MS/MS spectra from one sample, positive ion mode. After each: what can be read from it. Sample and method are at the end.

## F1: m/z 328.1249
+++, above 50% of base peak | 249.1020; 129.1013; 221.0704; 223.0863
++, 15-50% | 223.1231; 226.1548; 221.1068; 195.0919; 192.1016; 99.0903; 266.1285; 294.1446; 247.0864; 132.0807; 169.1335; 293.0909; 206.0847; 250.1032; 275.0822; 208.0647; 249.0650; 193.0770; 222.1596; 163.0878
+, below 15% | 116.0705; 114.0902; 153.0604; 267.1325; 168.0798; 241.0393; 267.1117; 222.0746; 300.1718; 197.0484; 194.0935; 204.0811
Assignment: Neutral losses: H2O + NH3 to 293.0909. Low-mass fragments fit 116.0705 C5H10NO2+, 99.0903 C5H11N2+. Retention 4.4 min.

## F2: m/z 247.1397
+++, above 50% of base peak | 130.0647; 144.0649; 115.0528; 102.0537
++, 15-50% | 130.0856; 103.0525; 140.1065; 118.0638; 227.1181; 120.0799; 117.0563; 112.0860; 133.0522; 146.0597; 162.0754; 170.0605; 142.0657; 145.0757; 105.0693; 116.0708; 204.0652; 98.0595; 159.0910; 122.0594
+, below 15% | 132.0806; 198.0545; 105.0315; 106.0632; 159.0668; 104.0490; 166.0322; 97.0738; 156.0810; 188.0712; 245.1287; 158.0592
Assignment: Low-mass fragments fit 116.0708 C5H10NO2+, 102.0537 C4H8NO2+. Retention 4.4 min.

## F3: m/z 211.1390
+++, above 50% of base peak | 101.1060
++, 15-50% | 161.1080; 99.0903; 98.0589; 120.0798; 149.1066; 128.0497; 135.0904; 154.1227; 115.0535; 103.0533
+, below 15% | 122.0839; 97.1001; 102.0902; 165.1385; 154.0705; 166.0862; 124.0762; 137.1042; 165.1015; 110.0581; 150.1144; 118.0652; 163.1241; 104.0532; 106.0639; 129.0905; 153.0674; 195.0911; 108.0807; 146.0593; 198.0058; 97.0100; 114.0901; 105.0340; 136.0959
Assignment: Low-mass fragments fit 101.1060 C5H13N2+, 99.0903 C5H11N2+, 97.1001 C7H13+. Retention 4.5 min.

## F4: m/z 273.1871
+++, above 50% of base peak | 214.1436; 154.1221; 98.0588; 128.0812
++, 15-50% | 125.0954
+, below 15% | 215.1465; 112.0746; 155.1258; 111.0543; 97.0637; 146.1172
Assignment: Candidate ion formulas, none certain: C12H25N4O3+ (87% of fragment height). Retention 4.6 min.

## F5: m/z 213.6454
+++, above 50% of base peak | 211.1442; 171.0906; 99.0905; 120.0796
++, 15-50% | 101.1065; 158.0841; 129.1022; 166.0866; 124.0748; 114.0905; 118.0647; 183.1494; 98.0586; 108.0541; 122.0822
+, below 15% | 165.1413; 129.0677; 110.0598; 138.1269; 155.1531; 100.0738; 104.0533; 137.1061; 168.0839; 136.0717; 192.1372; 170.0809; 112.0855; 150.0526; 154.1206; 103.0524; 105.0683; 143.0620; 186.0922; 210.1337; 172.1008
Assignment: No confident match or formula. Retention 4.6 min.

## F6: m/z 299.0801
+++, above 50% of base peak | 255.0950 [C15H15N2S+]
++, 15-50% | 213.0480 [C12H9N2S+]; 214.0549; 256.0980; 211.1228 [C14H15N2+]
+, below 15% | 173.0291; 130.0644 [C9H8N+]; 222.1146; 155.0600 [C10H7N2+]; 240.0351; 227.0632 [C13H11N2S+]; 221.1076 [C15H13N2+]; 223.1220 [C15H15N2+]; 226.0557; 257.0932
Assignment: Best ion formula, uncertain: C16H15N2O2S+. (p = 0.72). Retention 4.7 min.

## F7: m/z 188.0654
+++, above 50% of base peak | 124.0753 [C7H10NO+]; 146.0594 [C9H8NO+]
++, 15-50% | 138.0909; 118.0645 [C8H8N+]; 144.0797; 110.0952; 125.0779
+, below 15% | 184.0964; 170.0597; 143.0726; 163.0846; 115.0542 [C9H7+]; 98.0696; 147.0632; 142.0651; 145.0758; 96.0438 [C5H6NO+]; 154.0979; 117.0666; 120.0789; 128.0700 [C6H10NO2+]; 164.1092; 144.0428; 174.0539; 150.0917; 129.0715; 108.0803 [C7H10N+]; 163.1224; 159.0911; 165.1001; 95.0568; 99.0691; 128.0478; 146.0824; 131.0499 [C9H7O+]
Assignment: Best ion formula, uncertain: C9H11NNaO2+. Another ion of the same compound would help confirm this. (p = 0.54). Retention 4.7 min.

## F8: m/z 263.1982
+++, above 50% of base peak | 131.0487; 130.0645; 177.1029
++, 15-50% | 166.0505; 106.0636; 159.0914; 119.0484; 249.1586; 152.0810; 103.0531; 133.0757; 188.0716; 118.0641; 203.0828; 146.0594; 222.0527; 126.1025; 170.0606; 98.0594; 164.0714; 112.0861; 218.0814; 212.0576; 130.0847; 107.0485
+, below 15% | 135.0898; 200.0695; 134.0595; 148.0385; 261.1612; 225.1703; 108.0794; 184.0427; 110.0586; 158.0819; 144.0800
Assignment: Unknown. Retention 4.7 min.

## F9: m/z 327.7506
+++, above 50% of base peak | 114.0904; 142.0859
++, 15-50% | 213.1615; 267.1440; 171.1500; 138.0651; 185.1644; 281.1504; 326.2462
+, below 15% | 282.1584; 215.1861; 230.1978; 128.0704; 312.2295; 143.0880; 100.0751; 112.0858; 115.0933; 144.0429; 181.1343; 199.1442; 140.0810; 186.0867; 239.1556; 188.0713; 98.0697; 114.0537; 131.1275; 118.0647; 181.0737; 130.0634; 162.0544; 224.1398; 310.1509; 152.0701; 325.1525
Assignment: Unknown. Retention 4.8 min.

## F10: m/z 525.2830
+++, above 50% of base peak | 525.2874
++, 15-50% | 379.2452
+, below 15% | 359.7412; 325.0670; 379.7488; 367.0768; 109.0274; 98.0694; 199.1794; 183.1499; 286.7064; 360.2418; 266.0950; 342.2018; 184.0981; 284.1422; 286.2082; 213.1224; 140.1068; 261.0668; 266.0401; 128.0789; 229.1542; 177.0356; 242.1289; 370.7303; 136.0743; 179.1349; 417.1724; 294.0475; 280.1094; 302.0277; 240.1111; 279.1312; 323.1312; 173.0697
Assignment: Best ion formula, uncertain: C22H46NaO12+. Another ion of the same compound would help confirm this. Retention 4.8 min.

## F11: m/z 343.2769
+++, above 50% of base peak | 114.0907 [C6H12NO+]; 343.2817 [C16H35N6O2+ (precursor)]
++, 15-50% | 142.0856 [C7H12NO2+]; 213.1690 [C10H21N4O+]; 98.0710 [C4H8N3+]; 128.0703 [C6H10NO2+]; 134.9545; 120.0802 [C8H10N+]; 191.1192; 105.0323 [C7H5O+]; 185.1650 [C10H21N2O+]; 230.1976 [C10H24N5O+]; 131.0492 [C9H7O+]
+, below 15% | 144.0449 [C9H6NO+]; 146.0596 [C9H8NO+]; 137.0404; 209.1297; 130.0649 [C9H8N+]; 201.0523; 110.0596 [C6H8NO+]; 241.0857; 104.0482 [C7H6N+]; 154.0647 [C11H8N+]; 326.2527 [C16H32N5O2+]; 177.0534; 195.0557; 130.0838; 193.1340; 193.0748; 112.0771; 188.0708 [C11H10NO2+]; 214.1417; 215.1171; 152.0719; 278.1030; 111.0444 [C6H7O2+]
Assignment: Best ion formula, uncertain: C16H35N6O2+. This scan alone may not settle the call. (p = 0.74). Retention 4.9 min.

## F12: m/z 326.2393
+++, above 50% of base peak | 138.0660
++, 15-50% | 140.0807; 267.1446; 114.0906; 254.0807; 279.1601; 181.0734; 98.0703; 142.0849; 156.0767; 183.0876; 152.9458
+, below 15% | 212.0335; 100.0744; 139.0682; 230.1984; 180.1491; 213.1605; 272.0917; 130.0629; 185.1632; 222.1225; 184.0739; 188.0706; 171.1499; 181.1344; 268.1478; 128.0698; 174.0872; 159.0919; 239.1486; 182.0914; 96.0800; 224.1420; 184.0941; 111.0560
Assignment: Low-mass fragments fit 111.0560 C5H7N2O+. Retention 5.0 min.

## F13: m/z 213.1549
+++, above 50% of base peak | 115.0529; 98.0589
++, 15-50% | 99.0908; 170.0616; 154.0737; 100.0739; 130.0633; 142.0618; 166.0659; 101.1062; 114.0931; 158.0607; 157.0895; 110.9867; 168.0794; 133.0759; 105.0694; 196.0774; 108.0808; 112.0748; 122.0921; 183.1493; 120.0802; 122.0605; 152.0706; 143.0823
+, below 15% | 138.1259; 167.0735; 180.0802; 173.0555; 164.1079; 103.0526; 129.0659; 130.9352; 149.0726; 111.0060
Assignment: Neutral losses: C3H9NO2 to 122.0921. Low-mass fragments fit 101.1062 C5H13N2+. Retention 5.0 min.

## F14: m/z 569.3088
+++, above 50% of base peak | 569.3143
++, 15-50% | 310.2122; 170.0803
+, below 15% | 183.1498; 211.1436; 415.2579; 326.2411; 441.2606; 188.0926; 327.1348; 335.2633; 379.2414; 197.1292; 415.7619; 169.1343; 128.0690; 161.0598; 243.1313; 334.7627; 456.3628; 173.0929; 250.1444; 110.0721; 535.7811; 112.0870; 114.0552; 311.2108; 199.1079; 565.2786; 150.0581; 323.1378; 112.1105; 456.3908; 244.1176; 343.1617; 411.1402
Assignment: Best ion formula, uncertain: C24H50NaO13+. Another ion of the same compound would help confirm this. Retention 5.0 min.

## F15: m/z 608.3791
+++, above 50% of base peak | 133.0853 [C6H13O3+ (*CCOCCOCCO)]
++, 15-50% | 177.1121 [C8H17O4+ (*CCOCCOCCOCCO)]; 591.3576 [C26H55O14+]
+, below 15% | 608.3846 [C26H58NO14+ (precursor)]; 221.1379 [C10H21O5+ (*CCOCCOCCOCCOCCO)]; 131.0689 [C6H11O3+]; 326.2430; 327.1339; 265.1642 [C12H25O6+ (*CCOCCOCCOCCOCCOCCO)]; 134.0883; 592.3575; 175.0959 [C8H15O4+]; 178.1164; 415.2562 [C18H39O10+ (*OCCOCCOCCOCCOCCOCCOCCOCCOCCO)]
Assignment: [M+NH4]+ of C26H54O14, probably HO-PEG13-OH, OCCOCCOCCOCCOCCOCCOCCOCCOCCOCCOCCOCCOCCO. Likely class: Organooxygen compounds. (p = 0.87). Retention 5.1 min.
Possible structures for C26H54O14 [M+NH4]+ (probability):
- HO-PEG13-OH, OCCOCCOCCOCCOCCOCCOCCOCCOCCOCCOCCOCCOCCO, p=87%
- none of these, p=13%

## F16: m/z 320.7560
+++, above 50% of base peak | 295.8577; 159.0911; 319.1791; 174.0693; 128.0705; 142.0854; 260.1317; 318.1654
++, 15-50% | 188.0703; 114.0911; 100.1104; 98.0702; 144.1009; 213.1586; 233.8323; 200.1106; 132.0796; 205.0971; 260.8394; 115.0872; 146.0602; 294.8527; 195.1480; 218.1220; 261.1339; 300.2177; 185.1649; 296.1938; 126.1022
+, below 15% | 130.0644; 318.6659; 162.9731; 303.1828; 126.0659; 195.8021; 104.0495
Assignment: Low-mass fragments fit 115.0872 C5H11N2O+, 100.1104 C6H14N+. Retention 5.1 min.

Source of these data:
Organism: Photorhabdus or Xenorhabdus
Acquired on: impact
Preparation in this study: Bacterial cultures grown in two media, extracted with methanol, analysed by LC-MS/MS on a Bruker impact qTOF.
Method: Bruker impact qTOF LC-MS/MS
Extract: methanol
Material: bacterial culture extract
Project: PhotoXeno Thai screen
